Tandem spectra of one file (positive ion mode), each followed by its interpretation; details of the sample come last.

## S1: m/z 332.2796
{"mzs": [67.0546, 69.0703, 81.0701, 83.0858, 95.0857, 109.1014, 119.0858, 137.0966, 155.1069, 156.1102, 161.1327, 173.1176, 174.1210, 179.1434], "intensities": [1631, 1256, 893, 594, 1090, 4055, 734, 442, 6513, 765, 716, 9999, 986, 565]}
Likely formula C18H34O4 ([M+NH4]+, ion C18H38NO4+). Likely class: Fatty Acyls. RT 4.5 min.
Annotated peaks: 179.1434 C12H19O+ loss of C6H19NO3; 173.1176 C9H17O3+ loss of C9H21NO; 161.1327 C12H17+ loss of C6H21NO4; 155.1069 C9H15O2+ loss of C9H23NO2; 137.0966 C9H13O+ loss of C9H25NO3; 119.0858 C9H11+; 109.1014 C8H13+; 95.0857 C7H11+; 83.0858 C6H11+; 81.0701 C6H9+; 69.0703 C5H9+; 67.0546 C5H7+

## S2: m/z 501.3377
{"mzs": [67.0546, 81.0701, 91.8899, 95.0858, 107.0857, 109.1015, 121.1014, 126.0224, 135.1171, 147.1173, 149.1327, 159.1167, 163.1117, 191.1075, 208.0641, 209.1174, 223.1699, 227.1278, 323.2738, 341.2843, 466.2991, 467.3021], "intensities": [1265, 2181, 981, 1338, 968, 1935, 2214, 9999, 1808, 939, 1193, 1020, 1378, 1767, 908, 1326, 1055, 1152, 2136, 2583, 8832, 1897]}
Likely Taurolithocholic acid, CC(CCC(=O)NCCS(=O)(=O)O)C1CCC2C3CCC4CC(O)CCC4(C)C3CCC12C or a close isomer (C26H45NO5S, [M+NH4]+). Likely class: Steroids and steroid derivatives. RT 4.6 min.
Annotated peaks: 466.2991 C26H44NO4S+ loss of H2O + NH3; 341.2843 C24H37O+ loss of C2H12N2O4S; 323.2738 C24H35+ loss of C2H14N2O5S; 227.1278 C12H19O4+; 223.1699 C14H23O2+; 209.1174 C12H17O3+; 208.0641 C7H14NO4S+; 191.1075 C12H15O2+; 163.1117 C11H15O+; 159.1167 C12H15+; 149.1327 C11H17+; 147.1173 C11H15+; 135.1171 C10H15+; 126.0224 C2H8NO3S+; 121.1014 C9H13+; 109.1015 C8H13+; 107.0857 C8H11+; 95.0858 C7H11+; 81.0701 C6H9+; 67.0546 C5H7+
Possible structures for C26H45NO5S [M+NH4]+ (probability): 40% Taurolithocholic acid, CC(CCC(=O)NCCS(=O)(=O)O)C1CCC2C3CCC4CC(O)CCC4(C)C3CCC12C; 3% CC(CCC(=O)NCCS(=O)(=O)O)C1CCC2C3CCC4CC(O)CCC4(C)C3CC(C)C12; 57% something else

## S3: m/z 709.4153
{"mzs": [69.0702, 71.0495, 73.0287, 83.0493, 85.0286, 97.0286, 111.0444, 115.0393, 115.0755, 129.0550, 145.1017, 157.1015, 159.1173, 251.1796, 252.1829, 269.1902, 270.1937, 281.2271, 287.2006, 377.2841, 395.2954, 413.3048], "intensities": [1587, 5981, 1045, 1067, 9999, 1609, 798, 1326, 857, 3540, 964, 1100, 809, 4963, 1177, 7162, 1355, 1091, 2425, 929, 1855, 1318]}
Candidate ion formulas, none certain: C38H61O12+ (score 0.61, explains 92%). Top candidate: [M+H]+ of C38H60O12. Assuming C38H61O12+: fragments: 413.3048 C27H41O3+, 395.2954 C27H39O2+, 377.2841 C27H37O+, 287.2006 C19H27O2+, 281.2271 C21H29+, 269.1902 C19H25O+, 251.1796 C19H23+, 159.1173 C12H15+, 157.1015 C12H13+, 145.1017 C11H13+, 129.0550 C6H9O3+, 115.0755 C6H11O2+, 115.0393 C5H7O3+, 111.0444 C6H7O2+, 97.0286 C5H5O2+, 85.0286 C4H5O2+, 83.0493 C5H7O+, 73.0287 C3H5O2+, 71.0495 C4H7O+, 69.0702 C5H9+. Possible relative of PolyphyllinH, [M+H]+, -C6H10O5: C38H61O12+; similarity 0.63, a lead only. RT 4.7 min.

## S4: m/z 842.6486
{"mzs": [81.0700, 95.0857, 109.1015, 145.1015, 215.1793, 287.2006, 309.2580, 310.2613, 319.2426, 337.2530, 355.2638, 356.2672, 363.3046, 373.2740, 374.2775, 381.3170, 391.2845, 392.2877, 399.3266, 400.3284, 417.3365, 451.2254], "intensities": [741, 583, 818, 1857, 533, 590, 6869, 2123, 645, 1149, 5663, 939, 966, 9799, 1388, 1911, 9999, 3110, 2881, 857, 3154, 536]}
Fragments with one fitting formula: 145.1015 C11H13+, 109.1015 C8H13+, 95.0857 C7H11+, 81.0700 C6H9+. RT 4.7 min.

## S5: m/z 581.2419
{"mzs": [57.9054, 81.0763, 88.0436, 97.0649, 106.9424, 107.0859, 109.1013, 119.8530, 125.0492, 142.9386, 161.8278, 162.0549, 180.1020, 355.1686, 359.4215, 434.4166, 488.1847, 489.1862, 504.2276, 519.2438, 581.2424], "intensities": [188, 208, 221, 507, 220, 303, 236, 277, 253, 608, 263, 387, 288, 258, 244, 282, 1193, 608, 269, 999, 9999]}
Likely formula C33H35FN2O5 ([M+Na]+, ion C33H35FN2NaO5+). Likely class: Pyrroles. RT 4.8 min.
Annotated peaks: 581.2424 C33H35FN2NaO5+ precursor; 519.2438 C32H33FN2NaO2+ loss of CH2O3; 180.1020 C10H14NO2+; 125.0492 C4H7FN2Na+; 109.1013 C8H13+; 107.0859 C8H11+; 97.0649 C6H9O+
Possible structures for C33H35FN2O5 [M+Na]+ (probability): 12% CC(C)n1c(CCC(O)CC(O)CC(=O)O)c(-c2ccc(F)cc2)c(-c2ccccc2)c1C(=O)Nc1ccccc1; 88% something else

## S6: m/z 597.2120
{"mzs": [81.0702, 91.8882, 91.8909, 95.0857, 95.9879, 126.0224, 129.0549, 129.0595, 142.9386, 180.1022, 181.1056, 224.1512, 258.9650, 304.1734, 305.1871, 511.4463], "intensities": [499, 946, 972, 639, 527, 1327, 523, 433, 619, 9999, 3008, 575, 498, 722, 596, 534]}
Fragments with one fitting formula: 129.0549 C6H9O3+, 95.0857 C7H11+. Candidate ion formulas, none certain: C27H37N2O11S+ (score 0.09, explains 63%). RT 4.8 min.

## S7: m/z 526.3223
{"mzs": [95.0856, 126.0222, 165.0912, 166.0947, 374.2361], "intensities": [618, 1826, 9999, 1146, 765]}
Likely formula C28H47NO6S ([M+H]+, ion C28H48NO6S+). Likely class: Prenol lipids. RT 5.4 min.
Annotated peaks: 374.2361 C19H36NO4S+ loss of C9H12O2; 165.0912 C10H13O2+; 126.0222 C2H8NO3S+; 95.0856 C7H11+
Possible structures for C28H47NO6S [M+H]+ (probability): 17% Cc1c(C)c2c(c(C)c1O)CCC(C)(CCCC(C)CCCC(C)CCC(=O)NCCS(=O)(=O)O)O2 (in silico); 83% something else

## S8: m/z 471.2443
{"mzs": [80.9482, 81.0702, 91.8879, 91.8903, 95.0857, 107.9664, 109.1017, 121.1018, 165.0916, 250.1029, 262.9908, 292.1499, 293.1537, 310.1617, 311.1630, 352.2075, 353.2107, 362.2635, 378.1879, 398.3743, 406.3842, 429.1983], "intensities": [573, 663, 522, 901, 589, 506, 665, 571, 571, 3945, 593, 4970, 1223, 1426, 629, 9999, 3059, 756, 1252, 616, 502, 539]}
[M+H]+ of C30H31FN2O2; best candidate, uncertain: CC(O)CCn1c(-c2ccc(F)cc2)c(-c2ccccc2)c(C(=O)Nc2ccccc2)c1C(C)C. Likely class: Pyrroles. RT 5.4 min.
Annotated peaks: 429.1983 C27H26FN2O2+ loss of C3H6; 378.1879 C24H25FNO2+ loss of C6H7N; 310.1617 C20H21FNO+ loss of C10H11NO; 292.1499 C20H19FN+ loss of C10H13NO2; 250.1029 C17H13FN+; 165.0916 C10H13O2+; 109.1017 C8H13+; 95.0857 C7H11+; 81.0702 C6H9+
Possible structures for C30H31FN2O2 [M+H]+ (probability): 60% CC(O)CCn1c(-c2ccc(F)cc2)c(-c2ccccc2)c(C(=O)Nc2ccccc2)c1C(C)C; 40% something else

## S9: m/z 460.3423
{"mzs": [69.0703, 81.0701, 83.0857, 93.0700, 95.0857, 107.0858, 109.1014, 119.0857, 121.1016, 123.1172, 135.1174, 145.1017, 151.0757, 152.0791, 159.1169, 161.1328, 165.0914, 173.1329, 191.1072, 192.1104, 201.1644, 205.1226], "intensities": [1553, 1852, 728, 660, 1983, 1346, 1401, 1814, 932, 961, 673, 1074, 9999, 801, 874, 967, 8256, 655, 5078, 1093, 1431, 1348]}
[M+NH4]+ of C28H42O4; a weak lead is COc1cc(C)c2c(c1)CCC(C)(CCC=C(C)CCC=C(C)CCCC(C)C(=O)O)O2 or something close to it. Likely class: Prenol lipids. RT 5.5 min.
Annotated peaks: 205.1226 C13H17O2+; 201.1644 C15H21+; 191.1072 C12H15O2+; 173.1329 C13H17+; 165.0914 C10H13O2+; 161.1328 C12H17+; 159.1169 C12H15+; 151.0757 C9H11O2+; 145.1017 C11H13+; 135.1174 C10H15+; 123.1172 C9H15+; 121.1016 C9H13+; 119.0857 C9H11+; 109.1014 C8H13+; 107.0858 C8H11+; 95.0857 C7H11+; 93.0700 C7H9+; 83.0857 C6H11+; 81.0701 C6H9+; 69.0703 C5H9+

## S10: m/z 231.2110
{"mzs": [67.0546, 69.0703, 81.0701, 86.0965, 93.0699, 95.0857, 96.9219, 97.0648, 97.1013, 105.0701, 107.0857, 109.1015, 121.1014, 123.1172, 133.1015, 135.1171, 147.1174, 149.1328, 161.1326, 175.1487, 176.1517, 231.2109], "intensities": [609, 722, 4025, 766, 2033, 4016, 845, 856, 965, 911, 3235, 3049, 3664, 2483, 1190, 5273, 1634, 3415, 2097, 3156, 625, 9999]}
Neutral losses: C4H8 to 175.1487. Fragments with one fitting formula: 161.1326 C12H17+, 149.1328 C11H17+, 147.1174 C11H15+, 135.1171 C10H15+, 133.1015 C10H13+, 123.1172 C9H15+, 121.1014 C9H13+, 109.1015 C8H13+, 107.0857 C8H11+, 105.0701 C8H9+, 97.1013 C7H13+, 95.0857 C7H11+, 93.0699 C7H9+, 81.0701 C6H9+, 69.0703 C5H9+, 67.0546 C5H7+. RT 5.5 min.

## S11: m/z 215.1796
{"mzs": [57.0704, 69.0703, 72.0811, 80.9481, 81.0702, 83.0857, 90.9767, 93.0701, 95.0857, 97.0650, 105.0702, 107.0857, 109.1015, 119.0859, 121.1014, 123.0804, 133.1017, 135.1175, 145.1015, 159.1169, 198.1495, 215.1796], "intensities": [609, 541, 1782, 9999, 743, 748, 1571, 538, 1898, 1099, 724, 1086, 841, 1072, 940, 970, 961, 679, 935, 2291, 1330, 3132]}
Tentative composition C16H23+. Possibly formed in the source. Much of the strong signal is not assigned to this ion. RT 5.5 min.

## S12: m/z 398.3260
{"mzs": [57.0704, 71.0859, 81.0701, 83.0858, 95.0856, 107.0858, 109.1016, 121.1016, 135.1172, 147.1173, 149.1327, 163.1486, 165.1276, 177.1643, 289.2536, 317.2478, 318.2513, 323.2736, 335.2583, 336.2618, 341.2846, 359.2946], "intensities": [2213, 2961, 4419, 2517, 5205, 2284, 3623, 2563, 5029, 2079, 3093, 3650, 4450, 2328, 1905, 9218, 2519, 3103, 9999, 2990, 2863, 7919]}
Likely formula C23H40O4 ([M+NH4]+, ion C23H44NO4+). RT 5.7 min.
Annotated peaks: 335.2583 C21H35O3+ loss of C2H9NO; 317.2478 C21H33O2+ loss of C2H11NO2; 289.2536 C20H33O+ loss of C3H11NO3; 177.1643 C13H21+; 165.1276 C11H17O+; 163.1486 C12H19+; 149.1327 C11H17+; 147.1173 C11H15+; 135.1172 C10H15+; 121.1016 C9H13+; 109.1016 C8H13+; 107.0858 C8H11+; 95.0856 C7H11+; 83.0858 C6H11+; 81.0701 C6H9+; 71.0859 C5H11+; 57.0704 C4H9+

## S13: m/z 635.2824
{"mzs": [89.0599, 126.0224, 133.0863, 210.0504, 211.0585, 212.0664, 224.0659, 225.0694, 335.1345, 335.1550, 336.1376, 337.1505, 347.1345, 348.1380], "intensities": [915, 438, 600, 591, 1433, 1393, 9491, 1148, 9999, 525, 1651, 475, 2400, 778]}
Fragments with one fitting formula: 133.0863 C6H13O3+, 89.0599 C4H9O2+. RT 5.8 min.

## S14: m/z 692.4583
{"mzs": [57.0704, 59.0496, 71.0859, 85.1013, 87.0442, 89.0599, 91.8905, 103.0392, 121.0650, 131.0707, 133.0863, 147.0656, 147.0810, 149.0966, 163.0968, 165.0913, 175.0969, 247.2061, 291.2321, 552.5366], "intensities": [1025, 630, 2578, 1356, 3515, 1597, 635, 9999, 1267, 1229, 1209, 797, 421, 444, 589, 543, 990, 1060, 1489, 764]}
[M+NH4]+ of C35H62O12; a weak lead is CCCCCCCCCc1ccc(OCCOCCOCCOCCOCCOCCOCCOCCOCCOCC(=O)O)cc1 or something close to it. RT 5.8 min.
Annotated peaks: 291.2321 C19H31O2+; 247.2061 C17H27O+; 175.0969 C8H15O4+; 165.0913 C10H13O2+; 163.0968 C7H15O4+; 149.0966 C10H13O+; 147.0810 C10H11O+; 147.0656 C6H11O4+; 133.0863 C6H13O3+; 131.0707 C6H11O3+; 121.0650 C8H9O+; 103.0392 C4H7O3+; 89.0599 C4H9O2+; 87.0442 C4H7O2+; 85.1013 C6H13+; 71.0859 C5H11+; 59.0496 C3H7O+; 57.0704 C4H9+
Possible structures for C35H62O12 [M+NH4]+ (probability): 42% CCCCCCCCCc1ccc(OCCOCCOCCOCCOCCOCCOCCOCCOCCOCC(=O)O)cc1; 6% CCC(C)CCC(CC)c1ccc(OCCOCCOCCOCCOCCOCCOCCOCCOCCOCC(=O)O)cc1; 52% something else

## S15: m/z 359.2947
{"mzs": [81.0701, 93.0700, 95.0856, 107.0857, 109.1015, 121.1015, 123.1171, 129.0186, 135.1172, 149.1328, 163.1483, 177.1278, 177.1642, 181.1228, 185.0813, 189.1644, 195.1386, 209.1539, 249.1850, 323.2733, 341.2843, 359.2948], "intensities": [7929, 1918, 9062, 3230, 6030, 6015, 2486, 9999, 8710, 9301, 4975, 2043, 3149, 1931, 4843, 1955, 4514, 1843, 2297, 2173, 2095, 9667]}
[M+H-H2O]+ of C24H40O3; best candidate, uncertain: Lithocholic acid, CC(CCC(=O)O)C1CCC2C3CCC4CC(O)CCC4(C)C3CCC12C. Likely class: Steroids and steroid derivatives. RT 5.8 min.
Annotated peaks: 359.2948 C24H39O2+ precursor; 341.2843 C24H37O+ loss of H2O; 323.2733 C24H35+ loss of 2 H2O; 249.1850 C16H25O2+ loss of C8H14; 209.1539 C13H21O2+ loss of C11H18; 195.1386 C12H19O2+ loss of C12H20; 189.1644 C14H21+ loss of C10H18O2; 181.1228 C11H17O2+ loss of C13H22; 177.1642 C13H21+ loss of C11H18O2; 177.1278 C12H17O+ loss of C12H22O; 163.1483 C12H19+ loss of C12H20O2; 149.1328 C11H17+; 135.1172 C10H15+; 123.1171 C9H15+; 121.1015 C9H13+; 109.1015 C8H13+; 107.0857 C8H11+; 95.0856 C7H11+; 93.0700 C7H9+; 81.0701 C6H9+
Possible structures for C24H40O3 [M+H-H2O]+ (probability): 59% Lithocholic acid, CC(CCC(=O)O)C1CCC2C3CCC4CC(O)CCC4(C)C3CCC12C; 4% CC(CCC(=O)O)C1CCC2C3CCC4CCCC(O)C4(C)C3CCC12C; 3% 7alpha-Hydroxy-5beta-cholan-24-oic Acid, CC(CCC(=O)O)C1CCC2C3C(O)CC4CCCCC4(C)C3CCC12C; 34% something else

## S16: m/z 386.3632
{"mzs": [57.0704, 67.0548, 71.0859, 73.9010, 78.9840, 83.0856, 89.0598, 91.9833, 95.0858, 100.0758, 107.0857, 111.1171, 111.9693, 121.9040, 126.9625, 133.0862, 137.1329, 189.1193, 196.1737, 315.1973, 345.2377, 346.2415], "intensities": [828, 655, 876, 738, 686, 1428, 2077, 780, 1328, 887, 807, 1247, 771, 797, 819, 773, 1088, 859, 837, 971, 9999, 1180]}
Tentative composition C23H48NO3+. Much of the strong signal is not assigned to this ion. RT 6.0 min.

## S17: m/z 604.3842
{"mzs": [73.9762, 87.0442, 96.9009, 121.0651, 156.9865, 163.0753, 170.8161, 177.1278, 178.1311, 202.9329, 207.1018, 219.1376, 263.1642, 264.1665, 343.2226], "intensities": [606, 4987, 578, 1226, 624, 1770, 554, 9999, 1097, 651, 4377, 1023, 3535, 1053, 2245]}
Likely Cc1cc(CCC(=O)OCCOCCOCCOC(=O)CCc2cc(C)c(O)c(C(C)(C)C)c2)cc(C(C)(C)C)c1O (C34H50O8, [M+NH4]+). Likely class: Benzene and substituted derivatives. RT 6.1 min.
Annotated peaks: 263.1642 C16H23O3+; 219.1376 C14H19O2+; 207.1018 C12H15O3+; 177.1278 C12H17O+; 163.0753 C10H11O2+; 121.0651 C8H9O+; 87.0442 C4H7O2+
Possible structures for C34H50O8 [M+NH4]+ (probability): 84% Cc1cc(CCC(=O)OCCOCCOCCOC(=O)CCc2cc(C)c(O)c(C(C)(C)C)c2)cc(C(C)(C)C)c1O; 16% something else

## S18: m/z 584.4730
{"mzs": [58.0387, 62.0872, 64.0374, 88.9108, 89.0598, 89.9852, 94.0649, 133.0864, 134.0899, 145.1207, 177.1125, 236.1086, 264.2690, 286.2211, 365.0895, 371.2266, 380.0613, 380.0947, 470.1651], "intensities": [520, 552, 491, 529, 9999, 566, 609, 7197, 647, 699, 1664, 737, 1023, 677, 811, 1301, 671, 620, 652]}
[M+NH4]+ of C30H62O9; a weak lead is CCCCCCCCCCCCCCOCCOCCOCCOCCOCCOCCOCCOCCO or something close to it. Likely class: Organooxygen compounds. RT 6.5 min.
Annotated peaks: 264.2690 C18H34N+; 177.1125 C8H17O4+; 133.0864 C6H13O3+; 89.0598 C4H9O2+
Possible structures for C30H62O9 [M+NH4]+ (probability): 57% CCCCCCCCCCCCCCOCCOCCOCCOCCOCCOCCOCCOCCO; 43% something else

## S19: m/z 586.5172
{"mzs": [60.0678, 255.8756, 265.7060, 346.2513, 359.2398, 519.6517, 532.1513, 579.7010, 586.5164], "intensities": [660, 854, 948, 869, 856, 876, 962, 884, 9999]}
Composition C36H69NNaO3+; not identified further. This ion alone may not settle the call. RT 7.0 min.

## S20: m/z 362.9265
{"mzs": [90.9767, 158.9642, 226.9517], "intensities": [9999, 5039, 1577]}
Probably not a sample metabolite as such: salt cluster ion, C5H5O10Na6+. RT 8.3 min.

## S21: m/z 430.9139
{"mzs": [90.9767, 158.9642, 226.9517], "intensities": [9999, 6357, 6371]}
Probably not a sample metabolite as such: salt cluster ion, C6H6O12Na7+. RT 8.3 min.

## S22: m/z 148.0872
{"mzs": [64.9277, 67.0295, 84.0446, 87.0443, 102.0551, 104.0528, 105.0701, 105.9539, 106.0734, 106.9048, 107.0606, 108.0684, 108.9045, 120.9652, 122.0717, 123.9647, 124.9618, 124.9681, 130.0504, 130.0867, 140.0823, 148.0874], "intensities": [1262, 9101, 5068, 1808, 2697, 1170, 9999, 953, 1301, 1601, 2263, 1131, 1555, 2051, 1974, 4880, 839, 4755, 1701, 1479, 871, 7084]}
Fragments with one fitting formula: 122.0717 C6H8N3+, 107.0606 C6H7N2+, 105.0701 C8H9+, 67.0295 C3H3N2+. RT 8.3 min.

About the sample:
Source: Homo sapiens
MS platform: Q Exactive
Preparation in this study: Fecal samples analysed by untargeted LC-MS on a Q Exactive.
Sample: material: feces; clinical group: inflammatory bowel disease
Project: IBD Stool Samples Metabolomics
Repository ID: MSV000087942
